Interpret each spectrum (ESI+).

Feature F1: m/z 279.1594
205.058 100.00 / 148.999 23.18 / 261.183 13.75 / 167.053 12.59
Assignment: The ion is C16H23O4+. A better scan would help confirm this. Some main peaks are unassigned, so the spectrum may be mixed. Retention 452 s.

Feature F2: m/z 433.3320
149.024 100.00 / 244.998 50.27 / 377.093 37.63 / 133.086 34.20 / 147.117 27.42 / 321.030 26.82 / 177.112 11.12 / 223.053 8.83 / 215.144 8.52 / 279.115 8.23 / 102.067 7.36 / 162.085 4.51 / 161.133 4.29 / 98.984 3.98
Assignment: Low-mass fragments fit 147.117 C11H15+, 133.086 C6H13O3+. No formula scored well. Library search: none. Retention 454 s.

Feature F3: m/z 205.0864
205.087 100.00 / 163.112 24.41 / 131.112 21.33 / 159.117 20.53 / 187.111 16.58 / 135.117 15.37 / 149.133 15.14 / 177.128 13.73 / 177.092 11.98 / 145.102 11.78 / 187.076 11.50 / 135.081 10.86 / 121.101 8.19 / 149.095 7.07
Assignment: Best ion formula, uncertain: C12H13O3+. A better scan would help confirm this. Retention 459 s.

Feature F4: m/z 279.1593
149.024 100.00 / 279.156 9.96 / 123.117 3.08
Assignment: [M+H]+ of C16H22O4; a weak lead is Dibutyl phthalate, CCCCOC(=O)c1ccccc1C(=O)OCCCC or something close to it. Likely class: Benzene and substituted derivatives. (p = 0.52). Retention 461 s.
Peak assignments: 279.156 = precursor | 149.024 = C8H5O3+
Ranked candidates for C16H22O4 [M+H]+: Dibutyl phthalate, CCCCOC(=O)c1ccccc1C(=O)OCCCC 0.52 | Diisobutyl phthalate, CC(C)COC(=O)c1ccccc1C(=O)OCC(C)C 0.07 | MEHP, CCCCC(CC)COC(=O)c1ccccc1C(=O)O 0.05 | none of these 0.36

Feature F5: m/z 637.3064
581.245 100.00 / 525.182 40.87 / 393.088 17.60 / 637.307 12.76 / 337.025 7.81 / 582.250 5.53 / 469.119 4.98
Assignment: Losses from the precursor: C4H8 to 581.245. Candidate ion formulas, none certain: C33H51O8P2+, score 0.16. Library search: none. Retention 466 s.

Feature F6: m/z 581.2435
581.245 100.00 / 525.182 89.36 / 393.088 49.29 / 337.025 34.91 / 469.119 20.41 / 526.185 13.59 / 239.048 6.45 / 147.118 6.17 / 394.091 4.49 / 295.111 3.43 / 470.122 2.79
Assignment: Losses from the precursor: C4H8 to 525.182. Low-mass fragments fit 147.118 C11H15+. No formula scored well. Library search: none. Retention 468 s.

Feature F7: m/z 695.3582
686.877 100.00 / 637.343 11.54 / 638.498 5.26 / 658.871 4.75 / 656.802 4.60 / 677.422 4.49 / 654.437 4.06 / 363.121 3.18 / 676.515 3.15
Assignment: Best ion formula, uncertain: C35H57N2O8P2+. Another ion of the same compound would help confirm this. Some main peaks are unassigned, so the spectrum may be mixed. Retention 476 s.

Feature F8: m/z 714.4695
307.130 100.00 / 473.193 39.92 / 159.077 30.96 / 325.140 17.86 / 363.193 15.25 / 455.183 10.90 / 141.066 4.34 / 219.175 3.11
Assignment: [M+NH4]+ of C40H60N2O8, probably Antioxidant 697, CC(C)(C)c1cc(CCC(=O)OCCNC(=O)C(=O)NCCOC(=O)CCc2cc(C(C)(C)C)c(O)c(C(C)(C)C)c2)cc(C(C)(C)C)c1O. Likely class: Carboxylic acids and derivatives. (p = 0.84). Retention 477 s.
Peak assignments: 473.193 = C24H29N2O8+ | 363.193 = C19H27N2O5+ | 325.140 = C15H21N2O6+ | 307.130 = C15H19N2O5+ | 159.077 = C6H11N2O3+ | 141.066 = C6H9N2O2+
Ranked candidates for C40H60N2O8 [M+NH4]+: Antioxidant 697, CC(C)(C)c1cc(CCC(=O)OCCNC(=O)C(=O)NCCOC(=O)CCc2cc(C(C)(C)C)c(O)c(C(C)(C)C)c2)cc(C(C)(C)C)c1O 0.84 | none of these 0.16

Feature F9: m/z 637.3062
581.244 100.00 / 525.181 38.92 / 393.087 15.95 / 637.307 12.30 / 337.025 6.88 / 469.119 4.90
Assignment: Best ion formula, uncertain: C33H51O8P2+. Another ion of the same compound would help confirm this. (p = 0.71). Retention 483 s.
Peak assignments: 637.307 = precursor | 581.244 = C29H43O8P2+ | 525.181 = C25H35O8P2+ | 469.119 = C21H27O8P2+ | 393.087 = C15H23O8P2+ | 337.025 = C11H15O8P2+

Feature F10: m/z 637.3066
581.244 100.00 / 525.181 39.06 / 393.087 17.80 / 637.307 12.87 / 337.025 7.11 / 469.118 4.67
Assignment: Losses from the precursor: C4H8 to 581.244. Candidate ion formulas, none certain: C29H49O15+, score 0.86. If right, neutral C29H48O15, [M+H]+. If C29H49O15+: peaks explained: 581.244 C25H41O15+, 525.181 C21H33O15+, 469.118 C17H25O15+, 393.087 C11H21O15+, 337.025 C7H13O15+. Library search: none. Retention 493 s.

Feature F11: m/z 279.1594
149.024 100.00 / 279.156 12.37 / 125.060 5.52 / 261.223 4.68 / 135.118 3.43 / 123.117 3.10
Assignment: [M+H]+ of C16H22O4; a weak lead is Dibutyl phthalate, CCCCOC(=O)c1ccccc1C(=O)OCCCC or something close to it. Likely class: Benzene and substituted derivatives. (p = 0.51). Retention 503 s.
Peak assignments: 279.156 = precursor | 149.024 = C8H5O3+ | 125.060 = C7H9O2+
Ranked candidates for C16H22O4 [M+H]+: Dibutyl phthalate, CCCCOC(=O)c1ccccc1C(=O)OCCCC 0.51 | Diisobutyl phthalate, CC(C)COC(=O)c1ccccc1C(=O)OCC(C)C 0.07 | MEHP, CCCCC(CC)COC(=O)c1ccccc1C(=O)O 0.05 | none of these 0.37

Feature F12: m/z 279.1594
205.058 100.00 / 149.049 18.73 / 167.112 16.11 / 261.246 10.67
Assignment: The ion is C16H23O4+. A better scan would help confirm this. Some main peaks are unassigned, so the spectrum may be mixed. Retention 504 s.

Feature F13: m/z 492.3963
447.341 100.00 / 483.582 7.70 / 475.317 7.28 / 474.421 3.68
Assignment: Candidate ion formulas, none certain: C30H55NO2P+, score 0.11. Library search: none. Retention 507 s.

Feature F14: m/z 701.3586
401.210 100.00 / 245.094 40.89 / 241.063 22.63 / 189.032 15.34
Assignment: Best ion formula, uncertain: C35H59O10P2+. (p = 0.75). Retention 519 s.
Peak assignments: 401.210 = C20H34O6P+ | 245.094 = C11H18O4P+ | 241.063 = C11H14O4P+ | 189.032 = C7H10O4P+

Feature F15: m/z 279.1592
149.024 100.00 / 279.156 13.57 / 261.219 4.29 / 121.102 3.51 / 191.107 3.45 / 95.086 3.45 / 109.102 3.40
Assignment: [M+H]+ of C16H22O4; a weak lead is Dibutyl phthalate, CCCCOC(=O)c1ccccc1C(=O)OCCCC or something close to it. Likely class: Benzene and substituted derivatives. (p = 0.51). Retention 521 s.
Peak assignments: 279.156 = precursor | 149.024 = C8H5O3+
Ranked candidates for C16H22O4 [M+H]+: Dibutyl phthalate, CCCCOC(=O)c1ccccc1C(=O)OCCCC 0.51 | Diisobutyl phthalate, CC(C)COC(=O)c1ccccc1C(=O)OCC(C)C 0.07 | MEHP, CCCCC(CC)COC(=O)c1ccccc1C(=O)O 0.05 | none of these 0.37

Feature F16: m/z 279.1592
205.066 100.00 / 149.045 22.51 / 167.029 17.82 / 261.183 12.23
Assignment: The ion is C16H23O4+. A better scan would help confirm this. Some main peaks are unassigned, so the spectrum may be mixed. Retention 522 s.

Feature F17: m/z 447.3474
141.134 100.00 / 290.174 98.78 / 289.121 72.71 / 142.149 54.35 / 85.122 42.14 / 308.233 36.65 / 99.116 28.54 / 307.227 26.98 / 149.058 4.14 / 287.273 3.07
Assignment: Best ion formula, uncertain: C28H47O4+. Some main peaks are unassigned, so the spectrum may be mixed. Retention 528 s.

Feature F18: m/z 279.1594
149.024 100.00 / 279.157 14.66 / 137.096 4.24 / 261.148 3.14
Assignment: [M+H]+ of C16H22O4; a weak lead is Dibutyl phthalate, CCCCOC(=O)c1ccccc1C(=O)OCCCC or something close to it. Likely class: Benzene and substituted derivatives. (p = 0.51). Retention 533 s.
Peak assignments: 279.157 = precursor | 149.024 = C8H5O3+ | 137.096 = C9H13O+
Ranked candidates for C16H22O4 [M+H]+: Dibutyl phthalate, CCCCOC(=O)c1ccccc1C(=O)OCCCC 0.51 | Diisobutyl phthalate, CC(C)COC(=O)c1ccccc1C(=O)OCC(C)C 0.07 | MEHP, CCCCC(CC)COC(=O)c1ccccc1C(=O)O 0.05 | none of these 0.37

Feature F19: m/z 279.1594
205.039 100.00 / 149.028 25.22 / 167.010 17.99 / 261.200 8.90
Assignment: The ion is C16H23O4+. A better scan would help confirm this. Some main peaks are unassigned, so the spectrum may be mixed. Retention 534 s.

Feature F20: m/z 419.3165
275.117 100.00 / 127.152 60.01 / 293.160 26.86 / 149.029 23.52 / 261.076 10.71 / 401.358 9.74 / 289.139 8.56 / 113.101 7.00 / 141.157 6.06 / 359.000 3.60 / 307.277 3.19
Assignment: Best ion formula, uncertain: C26H43O4+. Some main peaks are unassigned, so the spectrum may be mixed. Retention 536 s.

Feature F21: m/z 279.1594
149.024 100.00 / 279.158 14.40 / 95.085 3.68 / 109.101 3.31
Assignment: [M+H]+ of C16H22O4; a weak lead is Dibutyl phthalate, CCCCOC(=O)c1ccccc1C(=O)OCCCC or something close to it. Likely class: Benzene and substituted derivatives. (p = 0.51). Retention 542 s.
Peak assignments: 279.158 = precursor | 149.024 = C8H5O3+
Ranked candidates for C16H22O4 [M+H]+: Dibutyl phthalate, CCCCOC(=O)c1ccccc1C(=O)OCCCC 0.51 | Diisobutyl phthalate, CC(C)COC(=O)c1ccccc1C(=O)OCC(C)C 0.07 | MEHP, CCCCC(CC)COC(=O)c1ccccc1C(=O)O 0.05 | none of these 0.37

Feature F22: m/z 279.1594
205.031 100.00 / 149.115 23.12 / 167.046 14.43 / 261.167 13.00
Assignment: The ion is C16H23O4+. A better scan would help confirm this. Some main peaks are unassigned, so the spectrum may be mixed. Retention 543 s.

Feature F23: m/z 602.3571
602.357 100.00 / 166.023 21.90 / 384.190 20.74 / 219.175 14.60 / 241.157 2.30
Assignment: [M+Na]+ of C34H49N3O5, probably Cn1c(=O)n(Cc2cc(C(C)(C)C)c(O)c(C(C)(C)C)c2)c(=O)n(Cc2cc(C(C)(C)C)c(O)c(C(C)(C)C)c2)c1=O. (p = 0.77). Retention 553 s.
Peak assignments: 602.357 = precursor | 384.190 = C19H27N3NaO4+ | 241.157 = C15H22NaO+ | 219.175 = C15H23O+ | 166.023 = C4H5N3NaO3+
Ranked candidates for C34H49N3O5 [M+Na]+: Cn1c(=O)n(Cc2cc(C(C)(C)C)c(O)c(C(C)(C)C)c2)c(=O)n(Cc2cc(C(C)(C)C)c(O)c(C(C)(C)C)c2)c1=O 0.77 | none of these 0.23

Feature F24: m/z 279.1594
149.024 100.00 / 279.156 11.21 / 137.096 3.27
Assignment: [M+H]+ of C16H22O4; a weak lead is Dibutyl phthalate, CCCCOC(=O)c1ccccc1C(=O)OCCCC or something close to it. Likely class: Benzene and substituted derivatives. (p = 0.51). Retention 556 s.
Peak assignments: 149.024 = C8H5O3+
Ranked candidates for C16H22O4 [M+H]+: Dibutyl phthalate, CCCCOC(=O)c1ccccc1C(=O)OCCCC 0.51 | Diisobutyl phthalate, CC(C)COC(=O)c1ccccc1C(=O)OCC(C)C 0.07 | MEHP, CCCCC(CC)COC(=O)c1ccccc1C(=O)O 0.05 | none of these 0.37

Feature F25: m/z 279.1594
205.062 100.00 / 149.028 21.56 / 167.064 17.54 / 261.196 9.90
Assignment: The ion is C16H23O4+. A better scan would help confirm this. Some main peaks are unassigned, so the spectrum may be mixed. Retention 557 s.

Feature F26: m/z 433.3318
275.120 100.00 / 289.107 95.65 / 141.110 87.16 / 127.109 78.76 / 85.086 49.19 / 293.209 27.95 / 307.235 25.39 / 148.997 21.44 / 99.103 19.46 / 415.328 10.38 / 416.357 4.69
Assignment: Best ion formula, uncertain: C27H45O4+. Some main peaks are unassigned, so the spectrum may be mixed. Retention 561 s.

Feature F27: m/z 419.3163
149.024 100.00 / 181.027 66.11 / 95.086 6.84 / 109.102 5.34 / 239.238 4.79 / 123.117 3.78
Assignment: C26H43O4+; most likely C26H42O4 as [M+H]+. No structure assigned. (p = 0.81). Retention 561 s.
Peak assignments: 239.238 = C16H31O+ | 149.024 = C8H5O3+ | 109.102 = C8H13+ | 95.086 = C7H11+

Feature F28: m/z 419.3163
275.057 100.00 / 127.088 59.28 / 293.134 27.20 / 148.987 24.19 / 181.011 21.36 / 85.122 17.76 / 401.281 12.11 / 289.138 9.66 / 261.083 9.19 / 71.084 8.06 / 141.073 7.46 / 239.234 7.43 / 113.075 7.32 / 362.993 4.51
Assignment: Best ion formula, uncertain: C26H43O4+. A better scan would help confirm this. Some main peaks are unassigned, so the spectrum may be mixed. Retention 562 s.

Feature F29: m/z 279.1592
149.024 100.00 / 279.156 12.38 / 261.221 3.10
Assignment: C16H23O4+; most likely C16H22O4 as [M+H]+. No structure assigned. Likely class: Benzene and substituted derivatives. (p = 0.86). Retention 565 s.
Peak assignments: 279.156 = precursor | 149.024 = C8H5O3+
Ranked candidates for C16H22O4 [M+H]+: Dibutyl phthalate, CCCCOC(=O)c1ccccc1C(=O)OCCCC 0.30 | Diisobutyl phthalate, CC(C)COC(=O)c1ccccc1C(=O)OCC(C)C 0.09 | Octyl hydrogen phthalate, CCCCCCCCOC(=O)c1ccccc1C(=O)O 0.07 | none of these 0.54

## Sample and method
Instrument: LTQ Velos ETD
Run type: pooled QC
Method: lipidomics LC-MS/MS positive mode
Title: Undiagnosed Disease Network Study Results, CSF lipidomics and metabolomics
